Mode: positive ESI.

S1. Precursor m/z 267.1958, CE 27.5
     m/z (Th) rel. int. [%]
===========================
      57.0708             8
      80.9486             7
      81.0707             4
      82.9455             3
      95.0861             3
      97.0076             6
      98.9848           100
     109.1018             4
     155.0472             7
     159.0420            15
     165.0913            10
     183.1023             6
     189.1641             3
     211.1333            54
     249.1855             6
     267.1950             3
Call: Ion formula probably C16H27O3+. Much of the strong signal is not assigned to this ion. The spectrum may be mixed. Retention time: 1.8 min.

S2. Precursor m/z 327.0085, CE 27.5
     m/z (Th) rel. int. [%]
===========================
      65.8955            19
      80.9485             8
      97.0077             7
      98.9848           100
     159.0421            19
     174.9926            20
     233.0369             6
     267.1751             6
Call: Ion formula probably C9H19Cl3O4P+. The spectrum may be mixed. Retention time: 1.8 min.

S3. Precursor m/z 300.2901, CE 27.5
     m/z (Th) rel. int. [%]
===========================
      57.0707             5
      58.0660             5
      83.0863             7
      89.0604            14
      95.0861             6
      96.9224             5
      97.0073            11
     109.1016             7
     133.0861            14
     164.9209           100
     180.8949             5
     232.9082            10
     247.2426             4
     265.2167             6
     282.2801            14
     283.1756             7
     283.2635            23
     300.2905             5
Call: Ion formula probably C18H38NO2+. Much of the strong signal is not assigned to this ion. The spectrum may be mixed. Retention time: 1.8 min.

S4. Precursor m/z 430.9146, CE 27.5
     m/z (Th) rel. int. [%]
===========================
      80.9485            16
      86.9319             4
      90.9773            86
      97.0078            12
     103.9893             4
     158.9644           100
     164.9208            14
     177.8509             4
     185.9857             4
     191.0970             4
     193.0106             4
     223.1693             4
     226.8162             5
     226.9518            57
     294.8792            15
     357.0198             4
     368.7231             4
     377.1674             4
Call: Probably not a sample metabolite as such: salt cluster ion, C6H6O12Na7+. Retention time: 1.8 min.

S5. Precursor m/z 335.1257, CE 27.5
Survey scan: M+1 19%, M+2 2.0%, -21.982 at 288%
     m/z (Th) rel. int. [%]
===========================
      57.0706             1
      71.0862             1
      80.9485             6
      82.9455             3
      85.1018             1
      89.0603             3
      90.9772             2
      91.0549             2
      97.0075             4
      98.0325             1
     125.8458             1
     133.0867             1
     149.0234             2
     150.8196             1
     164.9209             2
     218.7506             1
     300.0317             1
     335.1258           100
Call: Composition C19H20NaO4+; not identified further. This ion alone may not settle the call. Retention time: 1.8 min.

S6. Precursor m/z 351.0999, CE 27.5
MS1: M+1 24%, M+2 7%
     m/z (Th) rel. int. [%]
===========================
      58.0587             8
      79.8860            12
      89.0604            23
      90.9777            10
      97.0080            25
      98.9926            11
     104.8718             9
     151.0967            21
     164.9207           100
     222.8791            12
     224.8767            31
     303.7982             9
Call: Composition C19H20KO4+; not identified further. This ion alone may not settle the call. Much of the strong signal is not assigned to this ion. Retention time: 1.8 min.

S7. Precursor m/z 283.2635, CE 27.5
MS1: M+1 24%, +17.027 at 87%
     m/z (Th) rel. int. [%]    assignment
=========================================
      57.0707            15       C4H9+
      67.0551            12       C5H7+
      69.0706            23       C5H9+
      71.0500            14      C4H7O+
      81.0706            28       C6H9+
      83.0863            18      C6H11+
      89.0604            17
      95.0862            50      C7H11+
      97.0075            29
      97.1018            15      C7H13+
     107.0860            11      C8H11+
     109.1017            41      C8H13+
     121.1016            11      C9H13+
     123.1171            14      C9H15+
     135.1172            22     C10H15+
     149.1330            16     C11H17+
     164.9209            76
     283.2633           100 C18H35O2+ precursor
Call: Likely formula C18H34O2 ([M+H]+, ion C18H35O2+). Retention time: 1.8 min.

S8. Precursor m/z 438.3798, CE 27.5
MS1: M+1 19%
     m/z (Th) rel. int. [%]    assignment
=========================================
      80.9486            12
      89.0604            93
      90.9772            11
      93.9547             7
      97.0087            15
      98.9195            10
     133.0863           100
     149.1179             7    C7H17O3+
     158.9649            10
     164.9211            32
     177.1130            17
     192.1800             7
     195.1226            10    C8H19O5+
     220.0952             7
     239.1496            57   C10H23O6+
     288.1704             7
     322.8263             8
     331.0852             9
Call: Likely formula C23H48O6 ([M+NH4]+, ion C23H52NO6+). Class: Organooxygen compounds. Retention time: 1.8 min.
Chance of each structure for C23H48O6 [M+NH4]+: 15% 2-[2-[2-[2-(2-tridecoxyethoxy)ethoxy]ethoxy]ethoxy]ethanol, CCCCCCCCCCCCCOCCOCCOCCOCCOCCO; 8% CCCCCCCCCCCC(C)OCCOCCOCCOCCOCCO (in silico); 77% none of these

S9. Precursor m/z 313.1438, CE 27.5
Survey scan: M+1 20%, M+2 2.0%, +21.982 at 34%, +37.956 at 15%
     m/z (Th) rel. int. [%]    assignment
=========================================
      91.0549           100       C7H7+
      98.9848             5
     149.0237            30     C8H5O3+
     191.0707             4
     209.0813             5   C11H13O4+
Call: Likely Benzyl butyl phthalate, CCCCOC(=O)c1ccccc1C(=O)OCc1ccccc1 or a close isomer (C19H20O4, [M+H]+). Class: Benzene and substituted derivatives. Retention time: 1.8 min.
Chance of each structure for C19H20O4 [M+H]+: 82% Benzyl butyl phthalate, CCCCOC(=O)c1ccccc1C(=O)OCc1ccccc1; 18% none of these

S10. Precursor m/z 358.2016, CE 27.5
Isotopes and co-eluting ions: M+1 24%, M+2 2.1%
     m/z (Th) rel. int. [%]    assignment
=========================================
      59.0501             3
      65.9791            33
      90.9773             3
      91.0549           100       C7H7+
      97.0078            11
     149.0237            47     C8H5O3+
     164.9207            22
     191.0707             3
     205.0860             4
     209.0811            11   C11H13O4+
     215.0834             7
     220.8342             3
     222.8794             5
     275.1411             5
     333.0878             3
Call: Ion formula probably C21H28NO4+. A better scan would help confirm this. Retention time: 1.9 min.

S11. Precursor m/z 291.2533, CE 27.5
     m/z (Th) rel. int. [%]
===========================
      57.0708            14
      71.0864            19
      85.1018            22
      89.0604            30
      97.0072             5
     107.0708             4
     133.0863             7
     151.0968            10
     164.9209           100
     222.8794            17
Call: Composition C16H35O4+; not identified further. Much of the strong signal is not assigned to this ion. The spectrum may be mixed. Retention time: 1.9 min.

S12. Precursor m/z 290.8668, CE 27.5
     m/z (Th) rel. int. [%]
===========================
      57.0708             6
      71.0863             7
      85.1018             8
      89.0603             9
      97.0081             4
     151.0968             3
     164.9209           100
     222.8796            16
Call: Reads as inorganic or metal-containing ion. The spectrum may be mixed. Retention time: 1.9 min.

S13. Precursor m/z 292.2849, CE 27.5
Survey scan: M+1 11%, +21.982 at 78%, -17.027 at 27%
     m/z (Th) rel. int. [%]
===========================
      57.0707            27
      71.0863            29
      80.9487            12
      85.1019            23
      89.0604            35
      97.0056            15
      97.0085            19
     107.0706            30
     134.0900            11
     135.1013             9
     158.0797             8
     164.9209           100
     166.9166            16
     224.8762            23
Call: Likely formula C16H34O3 ([M+NH4]+, ion C16H38NO3+). Much of the strong signal is not assigned to this ion. Retention time: 1.9 min.

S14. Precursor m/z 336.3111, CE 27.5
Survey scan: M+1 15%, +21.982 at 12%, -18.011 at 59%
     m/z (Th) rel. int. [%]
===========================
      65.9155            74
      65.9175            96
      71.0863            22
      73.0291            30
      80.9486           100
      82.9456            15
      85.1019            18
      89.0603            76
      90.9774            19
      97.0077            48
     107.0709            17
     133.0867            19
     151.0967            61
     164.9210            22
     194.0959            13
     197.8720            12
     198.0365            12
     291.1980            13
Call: Composition C18H42NO4+; not identified further. Retention time: 1.9 min.

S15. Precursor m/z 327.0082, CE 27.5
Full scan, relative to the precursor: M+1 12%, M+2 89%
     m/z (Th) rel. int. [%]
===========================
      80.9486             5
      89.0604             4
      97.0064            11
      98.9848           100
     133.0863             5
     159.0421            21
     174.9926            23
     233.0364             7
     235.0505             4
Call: Ion formula probably C9H19Cl3O4P+. Retention time: 2.0 min.

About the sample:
Source: Homo sapiens
Instrument: Thermo Q Exactive Orbitrap
Method: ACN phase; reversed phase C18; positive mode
Material: Adipocyte spheroids
Extract: ACN phase
Treatment: adipogenic differentiation cocktail
Time: day 0
Strain: TERT-hWA
Data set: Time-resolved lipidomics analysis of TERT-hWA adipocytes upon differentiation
